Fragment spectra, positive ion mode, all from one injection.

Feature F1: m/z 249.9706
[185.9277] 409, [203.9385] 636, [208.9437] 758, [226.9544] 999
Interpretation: Reads as inorganic or metal-containing ion. Retention 4.1 min.

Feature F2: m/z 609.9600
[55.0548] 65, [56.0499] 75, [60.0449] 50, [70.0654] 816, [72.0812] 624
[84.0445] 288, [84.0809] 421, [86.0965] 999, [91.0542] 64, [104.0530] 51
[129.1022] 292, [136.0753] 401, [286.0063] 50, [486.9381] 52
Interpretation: Fragments with one fitting formula: 136.0753 C8H10NO+, 129.1022 C6H13N2O+, 91.0542 C7H7+, 86.0965 C5H12N+, 84.0809 C5H10N+, 84.0445 C4H6NO+, 72.0812 C4H10N+, 70.0654 C4H8N+, 60.0449 C2H6NO+, 56.0499 C3H6N+, 55.0548 C4H7+. Often a marker: 136.0753 (tyrosine immonium), 86.0965 (leucine or isoleucine immonium), 84.0809 (lysine or pipecolate immonium); isomers are possible. Retention 4.3 min.

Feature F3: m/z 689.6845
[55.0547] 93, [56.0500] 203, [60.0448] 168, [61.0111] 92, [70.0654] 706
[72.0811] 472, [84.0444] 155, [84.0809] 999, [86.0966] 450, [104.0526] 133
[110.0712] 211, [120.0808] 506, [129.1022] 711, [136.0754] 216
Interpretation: Fragments with one fitting formula: 136.0754 C8H10NO+, 129.1022 C6H13N2O+, 120.0808 C8H10N+, 110.0712 C5H8N3+, 86.0966 C5H12N+, 84.0809 C5H10N+, 84.0444 C4H6NO+, 72.0811 C4H10N+, 70.0654 C4H8N+, 60.0448 C2H6NO+, 56.0500 C3H6N+, 55.0547 C4H7+. Often a marker: 136.0754 (tyrosine immonium), 120.0808 (phenylalanine immonium), 110.0712 (histidine immonium); isomers are possible. Retention 4.2 min.

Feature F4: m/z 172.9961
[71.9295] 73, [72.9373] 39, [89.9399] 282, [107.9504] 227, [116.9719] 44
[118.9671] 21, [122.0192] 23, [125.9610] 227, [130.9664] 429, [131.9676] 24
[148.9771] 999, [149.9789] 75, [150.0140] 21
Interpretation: Reads as inorganic or metal-containing ion. Retention 4.3 min.

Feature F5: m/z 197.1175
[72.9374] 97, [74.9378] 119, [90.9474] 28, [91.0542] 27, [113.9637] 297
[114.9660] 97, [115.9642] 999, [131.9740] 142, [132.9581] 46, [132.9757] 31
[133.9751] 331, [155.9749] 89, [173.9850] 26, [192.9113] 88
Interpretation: Reads as inorganic or metal-containing ion. Retention 4.2 min.

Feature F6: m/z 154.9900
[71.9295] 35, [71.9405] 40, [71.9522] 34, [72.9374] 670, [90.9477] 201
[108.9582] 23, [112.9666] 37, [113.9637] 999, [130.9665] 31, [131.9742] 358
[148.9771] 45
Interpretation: Reads as inorganic or metal-containing ion. Retention 4.3 min.

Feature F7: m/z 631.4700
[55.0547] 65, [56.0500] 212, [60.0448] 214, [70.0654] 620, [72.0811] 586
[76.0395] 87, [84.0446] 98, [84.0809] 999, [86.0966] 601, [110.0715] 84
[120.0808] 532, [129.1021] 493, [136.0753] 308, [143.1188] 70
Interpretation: Fragments with one fitting formula: 136.0753 C8H10NO+, 129.1021 C6H13N2O+, 120.0808 C8H10N+, 110.0715 C5H8N3+, 86.0966 C5H12N+, 84.0809 C5H10N+, 84.0446 C4H6NO+, 76.0395 C2H6NO2+, 72.0811 C4H10N+, 70.0654 C4H8N+, 60.0448 C2H6NO+, 56.0500 C3H6N+, 55.0547 C4H7+. Often a marker: 136.0753 (tyrosine immonium), 120.0808 (phenylalanine immonium), 86.0966 (leucine or isoleucine immonium); isomers are possible. Retention 4.2 min.

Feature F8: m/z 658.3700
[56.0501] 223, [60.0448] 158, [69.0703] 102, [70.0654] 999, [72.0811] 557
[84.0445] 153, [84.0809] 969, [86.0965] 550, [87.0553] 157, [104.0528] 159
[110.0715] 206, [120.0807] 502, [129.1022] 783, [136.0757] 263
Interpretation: Fragments with one fitting formula: 136.0757 C8H10NO+, 129.1022 C6H13N2O+, 120.0807 C8H10N+, 110.0715 C5H8N3+, 87.0553 C3H7N2O+, 86.0965 C5H12N+, 84.0809 C5H10N+, 84.0445 C4H6NO+, 72.0811 C4H10N+, 70.0654 C4H8N+, 69.0703 C5H9+, 60.0448 C2H6NO+, 56.0501 C3H6N+. Often a marker: 136.0757 (tyrosine immonium), 120.0807 (phenylalanine immonium), 110.0715 (histidine immonium); isomers are possible. Ranked ion formulas (unconfirmed): C35H52N3O9+, score 0.28. Retention 4.2 min.

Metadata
Organism: Mus musculus
Instrument: Q Exactive
Sex: female
Method: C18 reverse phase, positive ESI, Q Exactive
Material: vagina
Extract: methanol-water (1:1)
Dataset: ABX 3D Mouse Plates 17-21
